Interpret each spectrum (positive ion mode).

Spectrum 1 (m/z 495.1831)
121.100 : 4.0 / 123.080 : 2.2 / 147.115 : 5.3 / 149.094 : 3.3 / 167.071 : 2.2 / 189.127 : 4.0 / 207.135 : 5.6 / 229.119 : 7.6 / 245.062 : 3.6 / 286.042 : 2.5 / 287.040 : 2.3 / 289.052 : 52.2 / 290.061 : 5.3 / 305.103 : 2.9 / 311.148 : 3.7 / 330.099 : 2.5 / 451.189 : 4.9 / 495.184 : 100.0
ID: Best ion formula, uncertain: C22H32NaO11+. Confidence 0.57. Elutes at 129 s.
Peak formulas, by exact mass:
495.184 = C22H32NaO11+ precursor
451.189 = C21H32NaO9+ (CO2 lost)
311.148 = C16H23O6+
305.103 = C9H21O11+
189.127 = C13H17O+
123.080 = C8H11O+
121.100 = C9H13+

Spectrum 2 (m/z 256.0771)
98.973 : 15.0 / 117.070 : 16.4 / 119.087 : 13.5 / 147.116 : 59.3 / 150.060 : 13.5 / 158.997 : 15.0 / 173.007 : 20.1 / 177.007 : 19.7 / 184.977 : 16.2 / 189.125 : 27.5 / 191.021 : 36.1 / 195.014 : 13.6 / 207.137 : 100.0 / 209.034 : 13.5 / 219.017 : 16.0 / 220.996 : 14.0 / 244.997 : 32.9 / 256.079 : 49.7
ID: Low-mass fragments fit 117.070 C9H9+. Elutes at 130 s.

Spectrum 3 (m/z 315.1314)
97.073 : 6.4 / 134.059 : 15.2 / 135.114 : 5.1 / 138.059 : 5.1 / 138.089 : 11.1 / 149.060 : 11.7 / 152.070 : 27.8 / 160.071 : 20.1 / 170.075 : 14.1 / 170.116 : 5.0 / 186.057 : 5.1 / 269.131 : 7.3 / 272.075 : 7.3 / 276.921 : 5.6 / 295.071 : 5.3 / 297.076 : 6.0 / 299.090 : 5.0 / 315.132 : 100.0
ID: Best ion formula, uncertain: C17H19N2O4+. This scan alone may not settle the call. Elutes at 133 s.

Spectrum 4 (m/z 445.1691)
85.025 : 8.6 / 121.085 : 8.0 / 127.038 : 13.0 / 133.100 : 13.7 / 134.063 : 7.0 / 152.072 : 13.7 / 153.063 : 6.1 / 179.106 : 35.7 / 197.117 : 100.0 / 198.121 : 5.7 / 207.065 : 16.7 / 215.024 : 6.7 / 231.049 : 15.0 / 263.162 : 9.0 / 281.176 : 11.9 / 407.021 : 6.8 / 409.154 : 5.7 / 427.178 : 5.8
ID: Best ion formula, uncertain: C20H29O11+. Confidence 0.81. Elutes at 133 s.
Peak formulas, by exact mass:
263.162 = C16H23O3+
231.049 = C9H11O7+
207.065 = C11H11O4+
197.117 = C11H17O3+
179.106 = C11H15O2+
133.100 = C10H13+
127.038 = C6H7O3+
121.085 = C5H13O3+

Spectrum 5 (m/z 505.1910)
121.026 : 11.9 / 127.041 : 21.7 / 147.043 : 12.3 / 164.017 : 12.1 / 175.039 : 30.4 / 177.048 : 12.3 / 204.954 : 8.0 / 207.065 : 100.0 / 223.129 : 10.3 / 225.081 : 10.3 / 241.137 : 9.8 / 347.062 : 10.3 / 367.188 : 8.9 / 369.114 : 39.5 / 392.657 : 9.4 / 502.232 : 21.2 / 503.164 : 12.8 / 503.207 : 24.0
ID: Best ion formula, uncertain: C22H33O13+. Confidence 0.82. Elutes at 133 s.
Structure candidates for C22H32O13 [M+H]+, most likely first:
COc1cc(C=CC(=O)OCC2OC(OCC(O)C(C)(O)CO)C(O)C(O)C2O)cc(OC)c1O: 0.14
COc1cc(C=CC(=O)OCC2OC(OCC(C)(O)C(O)CO)C(O)C(O)C2O)cc(OC)c1O: 0.12
not listed: 0.74
Peak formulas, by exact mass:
369.114 = C17H21O9+
207.065 = C11H11O4+
175.039 = C10H7O3+
147.043 = C9H7O2+
121.026 = C7H5O2+

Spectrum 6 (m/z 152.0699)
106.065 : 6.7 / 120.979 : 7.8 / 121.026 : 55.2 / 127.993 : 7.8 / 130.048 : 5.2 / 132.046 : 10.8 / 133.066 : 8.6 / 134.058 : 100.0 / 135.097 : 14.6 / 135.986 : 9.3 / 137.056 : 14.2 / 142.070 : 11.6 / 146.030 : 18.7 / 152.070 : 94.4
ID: C8H10NO2+; most likely C8H9NO2 as [M+H]+. No structure assigned. This scan alone may not settle the call. Confidence 0.92. Elutes at 134 s.
Structure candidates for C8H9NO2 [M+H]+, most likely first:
N-Methylanthranilic Acid, CNc1ccccc1C(=O)O: 0.14
2-Amino-3-methylbenzoic acid, Cc1cccc(C(=O)O)c1N: 0.06
not listed: 0.80
Peak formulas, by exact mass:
152.070 = C8H10NO2+ precursor
134.058 = C8H8NO+ (H2O lost)
121.026 = C7H5O2+ (CH5N lost)
106.065 = C7H8N+ (CH2O2 lost)

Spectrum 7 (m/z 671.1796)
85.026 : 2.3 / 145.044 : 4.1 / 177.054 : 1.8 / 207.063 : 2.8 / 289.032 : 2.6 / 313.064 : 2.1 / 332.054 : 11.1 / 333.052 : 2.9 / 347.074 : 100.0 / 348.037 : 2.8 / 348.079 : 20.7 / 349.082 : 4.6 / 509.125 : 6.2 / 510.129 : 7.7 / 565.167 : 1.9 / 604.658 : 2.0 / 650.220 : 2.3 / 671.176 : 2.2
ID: C29H35O18+; most likely C29H34O18 as [M+H]+. No structure assigned. Class: Flavonoids. Confidence 0.94. Elutes at 135 s.
Structure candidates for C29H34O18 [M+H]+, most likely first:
COc1cc(-c2oc3cc(O)c(OC)c(O)c3c(=O)c2OC2OC(COC3OC(CO)C(O)C(O)C3O)C(O)C(O)C2O)ccc1O: 0.08
Limocitrin 3-O-sophoroside, COc1cc(-c2oc3c(OC)c(O)cc(O)c3c(=O)c2OC2OC(CO)C(O)C(O)C2OC2OC(CO)C(O)C(O)C2O)ccc1O: 0.03
COc1cc(-c2oc3c(OC)c(O)cc(O)c3c(=O)c2OC2OC(COC3OC(CO)C(O)C(O)C3O)C(O)C(O)C2O)ccc1O (in silico): 0.03
not listed: 0.86
Peak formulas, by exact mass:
671.176 = C29H35O18+ precursor
509.125 = C23H25O13+
347.074 = C17H15O8+

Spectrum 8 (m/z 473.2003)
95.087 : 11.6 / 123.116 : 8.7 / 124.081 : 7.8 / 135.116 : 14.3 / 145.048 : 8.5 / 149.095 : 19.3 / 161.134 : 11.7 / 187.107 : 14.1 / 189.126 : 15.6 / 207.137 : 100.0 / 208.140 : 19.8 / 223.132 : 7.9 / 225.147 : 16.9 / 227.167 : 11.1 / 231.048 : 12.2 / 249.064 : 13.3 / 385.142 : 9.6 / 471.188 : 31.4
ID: Best ion formula, uncertain: C22H33O11+. Confidence 0.83. Elutes at 135 s.
Peak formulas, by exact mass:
231.048 = C9H11O7+
225.147 = C13H21O3+
223.132 = C13H19O3+
207.137 = C13H19O2+
189.126 = C13H17O+
149.095 = C10H13O+
145.048 = C6H9O4+
135.116 = C10H15+
123.116 = C9H15+

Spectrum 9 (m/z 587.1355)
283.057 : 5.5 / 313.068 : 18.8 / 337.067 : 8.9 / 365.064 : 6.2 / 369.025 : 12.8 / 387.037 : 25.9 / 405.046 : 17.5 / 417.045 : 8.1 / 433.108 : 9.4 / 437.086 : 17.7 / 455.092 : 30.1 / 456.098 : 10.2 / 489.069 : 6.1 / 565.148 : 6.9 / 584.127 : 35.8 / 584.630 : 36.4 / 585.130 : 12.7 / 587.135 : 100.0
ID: C26H28NaO14+; most likely C26H28O14 as [M+Na]+. No structure assigned. Elutes at 135 s.

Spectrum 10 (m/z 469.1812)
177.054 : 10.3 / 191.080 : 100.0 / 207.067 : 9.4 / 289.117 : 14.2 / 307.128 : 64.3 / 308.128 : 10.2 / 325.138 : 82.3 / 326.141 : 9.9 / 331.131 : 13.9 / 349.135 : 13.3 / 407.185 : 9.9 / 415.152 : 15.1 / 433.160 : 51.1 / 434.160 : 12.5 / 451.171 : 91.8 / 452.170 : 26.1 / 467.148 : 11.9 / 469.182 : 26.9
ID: Ranked ion formulas (unconfirmed): C21H29N2O10+ (80% of fragment height). Precursor loses C6H10O5 to 307.128, C6H12O6 to 289.117. Elutes at 142 s.

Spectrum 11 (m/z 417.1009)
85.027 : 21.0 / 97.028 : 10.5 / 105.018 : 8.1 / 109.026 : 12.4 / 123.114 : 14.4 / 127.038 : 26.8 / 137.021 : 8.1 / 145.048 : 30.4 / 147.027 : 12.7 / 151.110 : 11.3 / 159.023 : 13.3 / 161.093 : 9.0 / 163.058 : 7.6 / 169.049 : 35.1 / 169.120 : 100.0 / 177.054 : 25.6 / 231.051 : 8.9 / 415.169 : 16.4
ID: Best ion formula, uncertain: C17H21O12+. This scan alone may not settle the call. Confidence 0.82. Elutes at 143 s.
Peak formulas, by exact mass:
177.054 = C10H9O3+
169.120 = C10H17O2+
169.049 = C8H9O4+
163.058 = C6H11O5+
151.110 = C10H15O+
147.027 = C5H7O5+
145.048 = C6H9O4+
137.021 = C7H5O3+
127.038 = C6H7O3+
109.026 = C6H5O2+
105.018 = C3H5O4+
97.028 = C5H5O2+
85.027 = C4H5O2+

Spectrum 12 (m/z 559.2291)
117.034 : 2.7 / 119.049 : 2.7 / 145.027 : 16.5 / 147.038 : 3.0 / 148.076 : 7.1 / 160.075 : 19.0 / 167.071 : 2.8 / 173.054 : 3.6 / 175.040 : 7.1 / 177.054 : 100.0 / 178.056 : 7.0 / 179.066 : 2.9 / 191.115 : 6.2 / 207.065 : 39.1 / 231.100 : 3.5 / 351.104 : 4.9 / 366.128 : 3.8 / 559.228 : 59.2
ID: Best ion formula, uncertain: C28H35N2O10+. Confidence 0.54. Elutes at 143 s.
Peak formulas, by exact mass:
559.228 = C28H35N2O10+ precursor
351.104 = C17H19O8+
207.065 = C11H11O4+
191.115 = C11H15N2O+
177.054 = C10H9O3+
160.075 = C10H10NO+
145.027 = C9H5O2+

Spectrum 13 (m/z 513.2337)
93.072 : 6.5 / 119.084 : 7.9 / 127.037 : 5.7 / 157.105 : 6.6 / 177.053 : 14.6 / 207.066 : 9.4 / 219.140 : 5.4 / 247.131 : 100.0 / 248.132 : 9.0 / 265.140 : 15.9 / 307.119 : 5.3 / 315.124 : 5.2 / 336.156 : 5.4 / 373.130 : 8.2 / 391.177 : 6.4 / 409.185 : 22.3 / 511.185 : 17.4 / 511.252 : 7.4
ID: Best ion formula, uncertain: C25H37O11+. This scan alone may not settle the call. Confidence 0.74. Elutes at 144 s.
Peak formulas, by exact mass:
409.185 = C21H29O8+
315.124 = C11H23O10+
265.140 = C15H21O4+
247.131 = C15H19O3+
177.053 = C10H9O3+
127.037 = C6H7O3+
119.084 = C9H11+

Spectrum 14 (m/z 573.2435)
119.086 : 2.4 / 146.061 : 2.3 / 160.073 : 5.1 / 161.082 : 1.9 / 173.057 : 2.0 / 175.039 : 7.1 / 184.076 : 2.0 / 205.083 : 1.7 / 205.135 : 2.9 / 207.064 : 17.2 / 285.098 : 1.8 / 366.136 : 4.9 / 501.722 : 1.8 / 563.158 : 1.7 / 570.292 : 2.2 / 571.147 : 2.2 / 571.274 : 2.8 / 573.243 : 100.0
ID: Best ion formula, uncertain: C29H37N2O10+. This scan alone may not settle the call. Confidence 0.73. Elutes at 145 s.
Peak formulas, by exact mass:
573.243 = C29H37N2O10+ precursor
366.136 = C14H24NO10+
207.064 = C11H11O4+
205.083 = C12H13O3+
184.076 = C12H10NO+
175.039 = C10H7O3+
173.057 = C11H9O2+
160.073 = C10H10NO+
119.086 = C9H11+

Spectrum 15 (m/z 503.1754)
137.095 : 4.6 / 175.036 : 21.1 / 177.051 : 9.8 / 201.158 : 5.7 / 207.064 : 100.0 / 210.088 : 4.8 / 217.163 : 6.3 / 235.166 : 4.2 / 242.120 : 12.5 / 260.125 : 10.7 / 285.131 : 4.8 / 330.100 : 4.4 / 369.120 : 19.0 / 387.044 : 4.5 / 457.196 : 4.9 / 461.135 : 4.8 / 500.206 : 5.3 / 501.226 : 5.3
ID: Best ion formula, uncertain: C22H31O13+. Confidence 0.82. Elutes at 145 s.
Peak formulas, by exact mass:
285.131 = C14H21O6+
235.166 = C15H23O2+
207.064 = C11H11O4+
175.036 = C10H7O3+
137.095 = C9H13O+

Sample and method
Source: Citrus sinensis
Acquired on: maXis 4G
Preparation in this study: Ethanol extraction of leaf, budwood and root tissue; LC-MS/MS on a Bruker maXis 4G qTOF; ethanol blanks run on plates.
Run details: material: Roots; genotype: rootstock Sour Orange; extract: ethanol; health: Sick; strain: Parson Brown scion; disease rating: 3.5; setting: orchard grove
Study: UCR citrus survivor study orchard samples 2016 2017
